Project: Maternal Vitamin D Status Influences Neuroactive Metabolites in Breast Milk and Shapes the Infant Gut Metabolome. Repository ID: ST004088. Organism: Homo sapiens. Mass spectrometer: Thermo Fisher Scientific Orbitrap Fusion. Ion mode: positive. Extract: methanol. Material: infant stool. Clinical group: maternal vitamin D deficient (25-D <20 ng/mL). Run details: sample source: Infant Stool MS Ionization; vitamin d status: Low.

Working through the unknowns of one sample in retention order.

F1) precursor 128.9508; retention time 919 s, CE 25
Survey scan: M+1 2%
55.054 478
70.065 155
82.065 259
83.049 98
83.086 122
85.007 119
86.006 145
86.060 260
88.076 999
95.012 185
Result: Unassigned.

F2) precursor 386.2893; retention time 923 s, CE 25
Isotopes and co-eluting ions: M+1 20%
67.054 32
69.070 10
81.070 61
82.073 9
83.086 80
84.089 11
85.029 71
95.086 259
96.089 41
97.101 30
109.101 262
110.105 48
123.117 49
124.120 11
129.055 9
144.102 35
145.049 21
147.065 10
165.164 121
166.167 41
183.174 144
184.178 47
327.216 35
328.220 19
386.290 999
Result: Likely formula C21H39NO5 ([M+H]+, ion C21H40NO5+). Confidence 0.85.
Peak assignments: 386.290 = precursor | 327.216 = C18H31O5+ | 183.174 = C12H23O+ | 165.164 = C12H21+ | 145.049 = C6H9O4+ | 144.102 = C7H14NO2+ | 123.117 = C9H15+ | 109.101 = C8H13+ | 97.101 = C7H13+ | 95.086 = C7H11+ | 85.029 = C4H5O2+ | 83.086 = C6H11+ | 81.070 = C6H9+ | 67.054 = C5H7+

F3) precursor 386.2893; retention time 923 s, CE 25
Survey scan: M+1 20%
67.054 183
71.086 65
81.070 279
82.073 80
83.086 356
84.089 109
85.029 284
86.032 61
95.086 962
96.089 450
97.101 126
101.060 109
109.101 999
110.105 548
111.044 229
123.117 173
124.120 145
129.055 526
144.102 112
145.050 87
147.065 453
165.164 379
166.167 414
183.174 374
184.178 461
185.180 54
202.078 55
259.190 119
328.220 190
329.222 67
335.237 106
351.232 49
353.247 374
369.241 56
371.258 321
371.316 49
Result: Likely formula C21H39NO5 ([M+H]+, ion C21H40NO5+). This scan alone may not settle the call. Confidence 0.79.
Peak assignments: 259.190 = C14H27O4+ | 183.174 = C12H23O+ | 165.164 = C12H21+ | 147.065 = C6H11O4+ | 145.050 = C6H9O4+ | 144.102 = C7H14NO2+ | 129.055 = C6H9O3+ | 123.117 = C9H15+ | 111.044 = C6H7O2+ | 109.101 = C8H13+ | 101.060 = C5H9O2+ | 97.101 = C7H13+ | 95.086 = C7H11+ | 85.029 = C4H5O2+ | 83.086 = C6H11+ | 81.070 = C6H9+ | 71.086 = C5H11+ | 67.054 = C5H7+

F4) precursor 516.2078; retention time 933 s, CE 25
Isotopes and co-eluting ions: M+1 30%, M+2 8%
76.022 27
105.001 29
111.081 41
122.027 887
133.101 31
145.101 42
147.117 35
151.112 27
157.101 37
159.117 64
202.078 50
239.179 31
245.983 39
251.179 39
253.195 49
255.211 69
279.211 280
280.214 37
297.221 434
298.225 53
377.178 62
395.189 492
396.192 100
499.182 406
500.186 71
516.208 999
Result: Ion formula probably C24H38NO7S2+. Confidence 0.71.
Peak assignments: 516.208 = precursor | 499.182 = C24H35O7S2+ | 395.189 = C21H31O5S+ | 377.178 = C21H29O4S+ | 297.221 = C21H29O+ | 279.211 = C21H27+ | 255.211 = C19H27+ | 253.195 = C19H25+ | 251.179 = C19H23+ | 159.117 = C12H15+ | 157.101 = C12H13+ | 145.101 = C11H13+ | 122.027 = C3H8NO2S+ | 111.081 = C7H11O+
Candidates for C24H37NO7S2 [M+H]+, with the chance of each: CC(=O)C1C(SCC(N)C(=O)O)CC2C3CC=C4CC(OS(=O)(=O)O)CCC4(C)C3CCC21C (in silico): 0.15 | none of these: 0.85

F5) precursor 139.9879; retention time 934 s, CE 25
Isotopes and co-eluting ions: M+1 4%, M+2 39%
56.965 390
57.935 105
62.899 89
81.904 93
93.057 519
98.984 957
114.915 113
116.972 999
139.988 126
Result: Reads as inorganic or metal-containing ion. Confidence 0.80.

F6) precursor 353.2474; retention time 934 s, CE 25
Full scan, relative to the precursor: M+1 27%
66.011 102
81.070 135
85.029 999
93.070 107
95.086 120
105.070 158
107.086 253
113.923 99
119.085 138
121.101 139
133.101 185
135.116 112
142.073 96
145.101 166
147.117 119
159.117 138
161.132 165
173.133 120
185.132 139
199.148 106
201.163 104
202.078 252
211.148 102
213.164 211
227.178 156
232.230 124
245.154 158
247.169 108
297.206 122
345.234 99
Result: Ion formula probably C24H33O2+. Confidence 0.54.
Peak assignments: 247.169 = C16H23O2+ | 245.154 = C16H21O2+ | 227.178 = C17H23+ | 213.164 = C16H21+ | 211.148 = C16H19+ | 201.163 = C15H21+ | 199.148 = C15H19+ | 185.132 = C14H17+ | 173.133 = C13H17+ | 161.132 = C12H17+ | 159.117 = C12H15+ | 147.117 = C11H15+ | 145.101 = C11H13+ | 135.116 = C10H15+ | 133.101 = C10H13+ | 121.101 = C9H13+ | 119.085 = C9H11+ | 107.086 = C8H11+ | 105.070 = C8H9+ | 95.086 = C7H11+ | 93.070 = C7H9+ | 85.029 = C4H5O2+ | 81.070 = C6H9+

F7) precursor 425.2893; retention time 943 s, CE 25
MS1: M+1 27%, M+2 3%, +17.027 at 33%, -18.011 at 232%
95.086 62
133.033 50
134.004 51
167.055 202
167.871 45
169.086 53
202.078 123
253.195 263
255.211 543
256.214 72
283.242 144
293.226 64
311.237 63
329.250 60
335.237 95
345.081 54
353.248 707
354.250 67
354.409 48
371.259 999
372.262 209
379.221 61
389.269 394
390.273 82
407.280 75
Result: Likely formula C24H40O6 ([M+H]+, ion C24H41O6+). Likely class: Steroids and steroid derivatives. Confidence 0.87.
Peak assignments: 407.280 = C24H39O5+ | 389.269 = C24H37O4+ | 371.259 = C24H35O3+ | 353.248 = C24H33O2+ | 335.237 = C24H31O+ | 311.237 = C22H31O+ | 293.226 = C22H29+ | 283.242 = C21H31+ | 169.086 = C9H13O3+ | 167.055 = C5H11O6+ | 95.086 = C7H11+

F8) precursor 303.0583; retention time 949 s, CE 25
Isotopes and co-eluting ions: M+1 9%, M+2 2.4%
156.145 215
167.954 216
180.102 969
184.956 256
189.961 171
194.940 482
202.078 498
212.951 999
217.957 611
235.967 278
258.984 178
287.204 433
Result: Reads as inorganic or metal-containing ion. Confidence 0.80.

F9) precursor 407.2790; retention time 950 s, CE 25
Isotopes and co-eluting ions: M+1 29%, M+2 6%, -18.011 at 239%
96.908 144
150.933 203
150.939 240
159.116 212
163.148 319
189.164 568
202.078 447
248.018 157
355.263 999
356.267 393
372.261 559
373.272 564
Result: Ion formula probably C24H39O5+.

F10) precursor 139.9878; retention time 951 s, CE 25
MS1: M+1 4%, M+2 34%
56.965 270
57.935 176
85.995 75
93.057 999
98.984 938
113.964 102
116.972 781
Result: Reads as inorganic or metal-containing ion. Confidence 0.80.

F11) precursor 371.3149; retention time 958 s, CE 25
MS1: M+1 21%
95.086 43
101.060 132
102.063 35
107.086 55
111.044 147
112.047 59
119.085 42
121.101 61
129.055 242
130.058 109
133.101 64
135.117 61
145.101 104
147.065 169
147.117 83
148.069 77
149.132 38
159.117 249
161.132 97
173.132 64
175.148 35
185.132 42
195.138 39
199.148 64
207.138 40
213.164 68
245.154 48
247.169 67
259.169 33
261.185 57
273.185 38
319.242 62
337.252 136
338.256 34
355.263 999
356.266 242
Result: Likely formula C22H42O4 ([M+H]+, ion C22H43O4+). Some main peaks are unassigned, so the spectrum may be mixed.

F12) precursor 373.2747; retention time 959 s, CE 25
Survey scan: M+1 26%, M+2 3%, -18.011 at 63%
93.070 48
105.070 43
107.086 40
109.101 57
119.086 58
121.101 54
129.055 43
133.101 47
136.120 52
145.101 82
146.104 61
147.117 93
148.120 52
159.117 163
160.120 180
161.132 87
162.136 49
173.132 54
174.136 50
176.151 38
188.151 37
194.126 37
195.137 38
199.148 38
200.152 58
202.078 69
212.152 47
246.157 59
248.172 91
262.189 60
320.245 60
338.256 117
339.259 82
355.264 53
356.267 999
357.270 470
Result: Ion formula probably C24H37O3+. Some main peaks are unassigned, so the spectrum may be mixed.

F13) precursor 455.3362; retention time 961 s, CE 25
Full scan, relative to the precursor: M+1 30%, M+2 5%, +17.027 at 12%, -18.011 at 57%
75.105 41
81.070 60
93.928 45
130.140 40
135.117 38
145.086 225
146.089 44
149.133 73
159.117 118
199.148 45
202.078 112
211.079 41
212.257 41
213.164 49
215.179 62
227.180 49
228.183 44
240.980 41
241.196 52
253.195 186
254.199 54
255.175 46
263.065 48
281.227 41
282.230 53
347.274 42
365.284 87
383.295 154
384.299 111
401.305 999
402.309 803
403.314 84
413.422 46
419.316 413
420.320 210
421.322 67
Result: Likely formula C26H46O6 ([M+H]+, ion C26H47O6+). Likely class: Steroids and steroid derivatives. Confidence 0.89.
Peak assignments: 419.316 = C26H43O4+ | 401.305 = C26H41O3+ | 383.295 = C26H39O2+ | 365.284 = C26H37O+ | 241.196 = C18H25+ | 227.180 = C17H23+ | 215.179 = C16H23+ | 213.164 = C16H21+ | 199.148 = C15H19+ | 159.117 = C12H15+ | 149.133 = C11H17+ | 145.086 = C7H13O3+ | 81.070 = C6H9+
Candidates for C26H46O6 [M+H]+, with the chance of each: 27-Norcholestanehexol, CC(CCC(O)C(O)CO)C1CCC2C3C(O)CC4CC(O)CCC4(C)C3CC(O)C12C: 0.28 | CC(CC(O)C(O)CCO)C1CCC2C3C(O)CC4CC(O)CCC4(C)C3CC(O)C12C (in silico): 0.03 | none of these: 0.69

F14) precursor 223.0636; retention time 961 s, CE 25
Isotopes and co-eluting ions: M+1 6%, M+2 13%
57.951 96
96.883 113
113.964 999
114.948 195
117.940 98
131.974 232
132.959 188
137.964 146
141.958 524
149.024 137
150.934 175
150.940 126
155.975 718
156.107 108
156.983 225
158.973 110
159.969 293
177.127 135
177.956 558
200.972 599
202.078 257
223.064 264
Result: Reads as inorganic or metal-containing ion. Confidence 0.80.

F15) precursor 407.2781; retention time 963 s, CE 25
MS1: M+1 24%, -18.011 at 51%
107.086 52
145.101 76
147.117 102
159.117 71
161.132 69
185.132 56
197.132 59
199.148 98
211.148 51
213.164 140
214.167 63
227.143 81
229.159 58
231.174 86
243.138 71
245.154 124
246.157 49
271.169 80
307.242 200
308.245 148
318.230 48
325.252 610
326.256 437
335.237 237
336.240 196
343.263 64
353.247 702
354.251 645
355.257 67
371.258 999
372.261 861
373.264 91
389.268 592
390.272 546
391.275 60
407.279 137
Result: Likely 3-alpha-7-beta-12-keto, CC(CCC(=O)O)C1CCC2C3C(O)CC4CC(O)CCC4(C)C3CC(=O)C12C or a close isomer (C24H38O5, [M+H]+). Likely class: Steroids and steroid derivatives. Confidence 0.77.
Peak assignments: 407.279 = precursor | 389.268 = C24H37O4+ | 371.258 = C24H35O3+ | 353.247 = C24H33O2+ | 343.263 = C23H35O2+ | 335.237 = C24H31O+ | 325.252 = C23H33O+ | 307.242 = C23H31+ | 245.154 = C16H21O2+ | 231.174 = C16H23O+ | 229.159 = C16H21O+ | 213.164 = C16H21+ | 211.148 = C16H19+ | 199.148 = C15H19+ | 197.132 = C15H17+ | 185.132 = C14H17+ | 161.132 = C12H17+ | 159.117 = C12H15+ | 147.117 = C11H15+ | 145.101 = C11H13+ | 107.086 = C8H11+
Candidates for C24H38O5 [M+H]+, with the chance of each: 3-alpha-7-beta-12-keto, CC(CCC(=O)O)C1CCC2C3C(O)CC4CC(O)CCC4(C)C3CC(=O)C12C: 0.25 | CC(CCC(=O)O)C1CCC2C3C(=O)CC4CC(O)CCC4(C)C3C(O)CC12C: 0.09 | 3alpha,12beta-Dihydroxy-11-oxo-5beta-cholan-24-oic Acid, CC(CCC(=O)O)C1CCC2C3CCC4CC(O)CCC4(C)C3C(=O)C(O)C12C: 0.08 | CC(CCC(=O)O)C1CC(=O)C2C3CCC4CC(O)CCC4(C)C3CC(O)C12C: 0.03 | none of these: 0.55
